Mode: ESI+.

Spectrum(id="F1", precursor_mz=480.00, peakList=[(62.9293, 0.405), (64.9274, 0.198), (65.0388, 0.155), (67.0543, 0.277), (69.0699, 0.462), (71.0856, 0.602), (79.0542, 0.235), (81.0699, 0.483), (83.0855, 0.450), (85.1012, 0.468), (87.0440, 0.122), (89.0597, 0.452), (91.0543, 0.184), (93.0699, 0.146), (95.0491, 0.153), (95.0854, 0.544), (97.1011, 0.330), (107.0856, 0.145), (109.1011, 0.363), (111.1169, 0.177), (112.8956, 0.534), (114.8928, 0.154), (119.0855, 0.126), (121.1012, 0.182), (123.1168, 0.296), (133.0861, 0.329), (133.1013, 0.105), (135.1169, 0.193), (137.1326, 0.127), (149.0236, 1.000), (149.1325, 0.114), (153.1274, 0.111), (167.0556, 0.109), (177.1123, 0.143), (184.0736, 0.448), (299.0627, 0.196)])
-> Reads as inorganic or metal-containing ion. A better scan would help confirm this. Confidence 0.78. tR 1646 s.

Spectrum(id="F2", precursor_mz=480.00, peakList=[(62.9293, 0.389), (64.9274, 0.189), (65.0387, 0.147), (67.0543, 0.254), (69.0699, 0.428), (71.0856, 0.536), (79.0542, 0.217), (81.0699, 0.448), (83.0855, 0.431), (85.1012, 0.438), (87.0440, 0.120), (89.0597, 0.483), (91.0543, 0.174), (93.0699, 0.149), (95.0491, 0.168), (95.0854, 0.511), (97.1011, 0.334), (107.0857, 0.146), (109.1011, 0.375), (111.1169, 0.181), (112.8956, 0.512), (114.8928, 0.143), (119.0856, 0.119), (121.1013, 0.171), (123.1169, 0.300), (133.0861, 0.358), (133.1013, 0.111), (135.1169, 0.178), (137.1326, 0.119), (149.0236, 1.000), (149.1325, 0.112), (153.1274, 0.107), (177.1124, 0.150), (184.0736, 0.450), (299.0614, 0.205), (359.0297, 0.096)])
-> Reads as inorganic or metal-containing ion. A better scan would help confirm this. Confidence 0.78. tR 1647 s.

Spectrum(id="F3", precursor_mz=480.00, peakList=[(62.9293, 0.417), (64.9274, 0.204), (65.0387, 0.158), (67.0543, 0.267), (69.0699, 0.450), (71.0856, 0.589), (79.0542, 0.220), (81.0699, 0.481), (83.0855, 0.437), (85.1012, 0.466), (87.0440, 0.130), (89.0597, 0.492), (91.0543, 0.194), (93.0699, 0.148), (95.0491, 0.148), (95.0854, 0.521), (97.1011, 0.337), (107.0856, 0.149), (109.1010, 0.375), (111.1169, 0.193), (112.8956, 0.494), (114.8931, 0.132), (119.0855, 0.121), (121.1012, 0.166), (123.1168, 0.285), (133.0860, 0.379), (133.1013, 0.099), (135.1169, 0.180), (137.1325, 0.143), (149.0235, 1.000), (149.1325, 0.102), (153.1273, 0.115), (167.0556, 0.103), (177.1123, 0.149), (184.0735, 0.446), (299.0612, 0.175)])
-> Reads as inorganic or metal-containing ion. A better scan would help confirm this. Confidence 0.78. tR 1647 s.

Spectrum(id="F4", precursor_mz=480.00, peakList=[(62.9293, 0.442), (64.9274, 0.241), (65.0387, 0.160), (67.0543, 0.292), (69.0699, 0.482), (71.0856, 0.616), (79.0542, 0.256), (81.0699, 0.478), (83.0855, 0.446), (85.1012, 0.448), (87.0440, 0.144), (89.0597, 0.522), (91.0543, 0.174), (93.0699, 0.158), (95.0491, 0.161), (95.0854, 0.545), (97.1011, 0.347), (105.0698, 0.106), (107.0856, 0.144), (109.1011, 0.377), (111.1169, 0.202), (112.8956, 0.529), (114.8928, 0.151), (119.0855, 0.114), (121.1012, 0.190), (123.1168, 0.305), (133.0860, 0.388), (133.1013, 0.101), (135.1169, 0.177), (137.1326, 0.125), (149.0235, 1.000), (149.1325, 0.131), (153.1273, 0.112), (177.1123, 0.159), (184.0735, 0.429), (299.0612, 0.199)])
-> Reads as inorganic or metal-containing ion. A better scan would help confirm this. Confidence 0.78. tR 1647 s.

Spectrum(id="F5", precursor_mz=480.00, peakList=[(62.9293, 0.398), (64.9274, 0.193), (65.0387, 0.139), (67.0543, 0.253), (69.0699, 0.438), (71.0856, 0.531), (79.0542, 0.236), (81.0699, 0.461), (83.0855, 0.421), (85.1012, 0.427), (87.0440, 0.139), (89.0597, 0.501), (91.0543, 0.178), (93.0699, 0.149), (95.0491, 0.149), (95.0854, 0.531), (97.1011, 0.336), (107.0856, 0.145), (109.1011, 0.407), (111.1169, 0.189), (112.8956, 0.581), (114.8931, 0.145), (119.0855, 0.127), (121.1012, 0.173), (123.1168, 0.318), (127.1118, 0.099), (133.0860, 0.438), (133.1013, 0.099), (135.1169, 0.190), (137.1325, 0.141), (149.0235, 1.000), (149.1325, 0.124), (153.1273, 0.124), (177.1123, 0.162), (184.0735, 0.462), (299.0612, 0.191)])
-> Reads as inorganic or metal-containing ion. A better scan would help confirm this. Confidence 0.78. tR 1648 s.

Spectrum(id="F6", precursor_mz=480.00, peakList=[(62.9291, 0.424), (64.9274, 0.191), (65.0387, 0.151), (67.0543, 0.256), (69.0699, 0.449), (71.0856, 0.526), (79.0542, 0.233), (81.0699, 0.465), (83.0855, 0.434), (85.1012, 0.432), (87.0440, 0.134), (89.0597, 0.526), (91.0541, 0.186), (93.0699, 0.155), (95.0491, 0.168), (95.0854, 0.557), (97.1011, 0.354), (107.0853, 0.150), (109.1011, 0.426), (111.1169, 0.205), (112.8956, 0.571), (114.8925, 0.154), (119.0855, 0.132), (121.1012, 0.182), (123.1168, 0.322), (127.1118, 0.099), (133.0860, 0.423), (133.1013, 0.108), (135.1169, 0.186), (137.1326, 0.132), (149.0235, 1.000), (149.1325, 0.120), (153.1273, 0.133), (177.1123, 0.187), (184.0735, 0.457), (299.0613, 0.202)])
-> Reads as inorganic or metal-containing ion. A better scan would help confirm this. Confidence 0.78. tR 1648 s.

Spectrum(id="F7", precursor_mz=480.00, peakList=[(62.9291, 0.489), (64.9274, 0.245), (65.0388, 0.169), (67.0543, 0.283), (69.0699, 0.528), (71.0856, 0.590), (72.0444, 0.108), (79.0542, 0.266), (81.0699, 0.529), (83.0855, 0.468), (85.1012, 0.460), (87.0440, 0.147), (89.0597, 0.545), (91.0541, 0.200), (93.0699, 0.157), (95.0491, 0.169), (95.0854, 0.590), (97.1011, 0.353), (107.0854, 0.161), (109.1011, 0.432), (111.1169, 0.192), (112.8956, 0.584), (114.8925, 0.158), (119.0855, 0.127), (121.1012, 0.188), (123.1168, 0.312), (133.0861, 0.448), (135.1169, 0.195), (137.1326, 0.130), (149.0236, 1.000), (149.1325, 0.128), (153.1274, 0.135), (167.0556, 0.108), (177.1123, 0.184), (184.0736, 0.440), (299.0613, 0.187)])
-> Reads as inorganic or metal-containing ion. A better scan would help confirm this. Confidence 0.78. tR 1648 s.

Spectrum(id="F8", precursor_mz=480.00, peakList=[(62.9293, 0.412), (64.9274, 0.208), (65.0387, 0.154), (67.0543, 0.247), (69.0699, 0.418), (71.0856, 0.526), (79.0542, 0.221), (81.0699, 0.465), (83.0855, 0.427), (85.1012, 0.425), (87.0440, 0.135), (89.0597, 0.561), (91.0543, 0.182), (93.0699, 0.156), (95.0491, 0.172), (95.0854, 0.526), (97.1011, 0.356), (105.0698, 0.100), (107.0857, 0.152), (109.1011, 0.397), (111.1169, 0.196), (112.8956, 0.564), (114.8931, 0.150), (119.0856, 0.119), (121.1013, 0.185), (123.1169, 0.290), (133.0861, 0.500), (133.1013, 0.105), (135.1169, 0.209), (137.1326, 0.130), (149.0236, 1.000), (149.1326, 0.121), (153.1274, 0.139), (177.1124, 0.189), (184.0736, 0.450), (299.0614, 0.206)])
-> Reads as inorganic or metal-containing ion. A better scan would help confirm this. Confidence 0.78. tR 1648 s.

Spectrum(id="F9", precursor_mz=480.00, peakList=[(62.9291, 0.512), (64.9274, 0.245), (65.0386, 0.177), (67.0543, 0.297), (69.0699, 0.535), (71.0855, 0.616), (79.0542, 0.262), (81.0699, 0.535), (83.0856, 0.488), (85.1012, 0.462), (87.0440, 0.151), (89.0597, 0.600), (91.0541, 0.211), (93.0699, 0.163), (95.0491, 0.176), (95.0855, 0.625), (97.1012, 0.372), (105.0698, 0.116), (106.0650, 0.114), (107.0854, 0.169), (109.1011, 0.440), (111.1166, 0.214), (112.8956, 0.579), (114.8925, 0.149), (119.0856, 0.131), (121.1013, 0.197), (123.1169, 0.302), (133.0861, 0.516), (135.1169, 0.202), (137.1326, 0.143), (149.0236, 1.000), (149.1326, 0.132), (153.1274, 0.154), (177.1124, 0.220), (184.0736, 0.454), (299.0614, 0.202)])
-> Reads as inorganic or metal-containing ion. A better scan would help confirm this. Confidence 0.78. tR 1649 s.

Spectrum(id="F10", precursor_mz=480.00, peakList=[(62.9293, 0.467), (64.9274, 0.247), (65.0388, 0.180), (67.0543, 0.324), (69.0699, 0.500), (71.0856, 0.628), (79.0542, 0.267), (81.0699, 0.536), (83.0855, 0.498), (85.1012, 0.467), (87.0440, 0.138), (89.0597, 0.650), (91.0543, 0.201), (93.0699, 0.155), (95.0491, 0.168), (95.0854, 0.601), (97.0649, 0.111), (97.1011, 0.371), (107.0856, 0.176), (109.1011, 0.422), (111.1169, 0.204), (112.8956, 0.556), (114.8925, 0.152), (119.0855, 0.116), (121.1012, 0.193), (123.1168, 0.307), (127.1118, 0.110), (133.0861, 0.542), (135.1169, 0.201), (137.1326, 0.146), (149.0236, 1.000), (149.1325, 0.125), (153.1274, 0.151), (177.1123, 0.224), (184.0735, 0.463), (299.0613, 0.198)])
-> Reads as inorganic or metal-containing ion. A better scan would help confirm this. Confidence 0.78. tR 1649 s.

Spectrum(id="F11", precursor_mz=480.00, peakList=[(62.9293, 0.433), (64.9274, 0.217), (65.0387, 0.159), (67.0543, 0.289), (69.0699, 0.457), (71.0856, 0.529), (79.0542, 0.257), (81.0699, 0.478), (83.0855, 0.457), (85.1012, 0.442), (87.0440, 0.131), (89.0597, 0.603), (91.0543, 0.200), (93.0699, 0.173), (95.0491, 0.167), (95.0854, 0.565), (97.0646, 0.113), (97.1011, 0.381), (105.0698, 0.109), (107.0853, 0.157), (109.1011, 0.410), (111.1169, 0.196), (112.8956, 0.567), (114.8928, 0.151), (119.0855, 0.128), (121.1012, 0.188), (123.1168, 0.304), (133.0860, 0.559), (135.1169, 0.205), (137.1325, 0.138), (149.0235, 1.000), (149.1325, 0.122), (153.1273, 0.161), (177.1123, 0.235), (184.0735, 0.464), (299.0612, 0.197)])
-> Reads as inorganic or metal-containing ion. A better scan would help confirm this. Confidence 0.78. tR 1649 s.

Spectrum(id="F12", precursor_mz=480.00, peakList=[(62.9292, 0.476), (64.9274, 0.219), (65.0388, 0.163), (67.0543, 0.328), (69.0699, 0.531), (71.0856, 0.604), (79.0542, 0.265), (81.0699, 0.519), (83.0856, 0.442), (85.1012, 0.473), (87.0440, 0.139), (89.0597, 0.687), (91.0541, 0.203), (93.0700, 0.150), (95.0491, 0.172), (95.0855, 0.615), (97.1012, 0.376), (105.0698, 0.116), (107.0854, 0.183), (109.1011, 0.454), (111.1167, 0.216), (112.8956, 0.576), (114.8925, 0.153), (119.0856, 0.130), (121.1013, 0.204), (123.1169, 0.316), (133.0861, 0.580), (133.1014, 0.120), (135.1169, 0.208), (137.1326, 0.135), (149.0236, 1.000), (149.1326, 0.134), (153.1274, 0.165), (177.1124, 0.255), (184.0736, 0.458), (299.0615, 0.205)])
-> Reads as inorganic or metal-containing ion. A better scan would help confirm this. Confidence 0.78. tR 1650 s.

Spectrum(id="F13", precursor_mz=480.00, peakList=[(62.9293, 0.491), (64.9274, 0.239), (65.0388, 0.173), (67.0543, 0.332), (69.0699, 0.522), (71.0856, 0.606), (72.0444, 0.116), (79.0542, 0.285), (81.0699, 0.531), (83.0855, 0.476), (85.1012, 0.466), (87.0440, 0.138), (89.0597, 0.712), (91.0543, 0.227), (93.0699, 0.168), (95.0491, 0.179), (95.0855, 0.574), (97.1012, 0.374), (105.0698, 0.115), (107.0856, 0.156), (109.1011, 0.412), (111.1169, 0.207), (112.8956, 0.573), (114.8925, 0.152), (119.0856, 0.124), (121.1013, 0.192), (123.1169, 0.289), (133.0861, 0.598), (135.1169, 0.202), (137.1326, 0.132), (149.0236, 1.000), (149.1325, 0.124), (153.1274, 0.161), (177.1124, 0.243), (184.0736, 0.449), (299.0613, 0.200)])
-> Reads as inorganic or metal-containing ion. A better scan would help confirm this. Confidence 0.78. tR 1650 s.

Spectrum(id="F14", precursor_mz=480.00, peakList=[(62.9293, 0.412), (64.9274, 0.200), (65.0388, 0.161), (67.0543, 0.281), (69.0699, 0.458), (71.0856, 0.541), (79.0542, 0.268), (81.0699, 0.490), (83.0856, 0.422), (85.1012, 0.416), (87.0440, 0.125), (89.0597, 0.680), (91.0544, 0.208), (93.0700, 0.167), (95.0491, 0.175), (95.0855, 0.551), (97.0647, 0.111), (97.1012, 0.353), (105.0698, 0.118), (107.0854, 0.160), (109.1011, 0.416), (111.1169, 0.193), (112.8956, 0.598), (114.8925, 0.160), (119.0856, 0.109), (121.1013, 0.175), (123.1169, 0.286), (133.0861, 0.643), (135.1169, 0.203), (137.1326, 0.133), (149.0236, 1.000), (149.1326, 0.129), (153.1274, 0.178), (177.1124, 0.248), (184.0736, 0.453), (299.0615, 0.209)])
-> Reads as inorganic or metal-containing ion. A better scan would help confirm this. Confidence 0.78. tR 1650 s.

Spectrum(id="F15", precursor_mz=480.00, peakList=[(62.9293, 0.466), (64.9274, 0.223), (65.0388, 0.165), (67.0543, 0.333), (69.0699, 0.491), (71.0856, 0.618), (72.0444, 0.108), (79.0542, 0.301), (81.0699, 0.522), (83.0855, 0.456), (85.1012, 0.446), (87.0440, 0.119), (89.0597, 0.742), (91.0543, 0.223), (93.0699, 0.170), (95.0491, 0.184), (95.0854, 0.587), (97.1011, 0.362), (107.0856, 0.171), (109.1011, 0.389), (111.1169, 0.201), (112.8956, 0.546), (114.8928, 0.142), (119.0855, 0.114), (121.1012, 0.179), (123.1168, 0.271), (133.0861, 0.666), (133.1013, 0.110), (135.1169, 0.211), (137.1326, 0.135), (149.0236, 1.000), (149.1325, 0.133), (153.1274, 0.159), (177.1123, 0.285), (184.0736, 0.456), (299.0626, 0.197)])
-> Reads as inorganic or metal-containing ion. A better scan would help confirm this. Confidence 0.78. tR 1650 s.

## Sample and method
Species named by the depositors: Water
This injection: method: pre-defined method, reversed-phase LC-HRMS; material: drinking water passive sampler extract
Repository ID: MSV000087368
